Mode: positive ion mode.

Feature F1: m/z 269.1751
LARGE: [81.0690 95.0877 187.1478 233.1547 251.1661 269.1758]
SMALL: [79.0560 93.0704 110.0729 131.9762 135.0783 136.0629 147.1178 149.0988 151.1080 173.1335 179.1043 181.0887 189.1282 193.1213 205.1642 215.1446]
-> Losses from the precursor: H2O to 251.1661, 2 H2O to 233.1547, 3 H2O to 215.1446. Main product ions: 251.1661 C15H23O3+, 233.1547 C15H21O2+, 189.1282 C13H17O+, 187.1478 C14H19+, 93.0704 C7H9+, 81.0690 C6H9+. C15H25O4+; most likely C15H24O4 as [M+H]+. No structure assigned. Elutes at 41 s.

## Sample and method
Organism or sample type: Homo sapiens
Acquired on: maXis
Preparation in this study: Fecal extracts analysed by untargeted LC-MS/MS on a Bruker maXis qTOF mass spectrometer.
Method: maXis qTOF LC-MS/MS
Plant types per week: fewer than 5
Material: feces
Project: Feature-Based Molecular Networking Workshop - American Gut subset with metadata for plant consumption
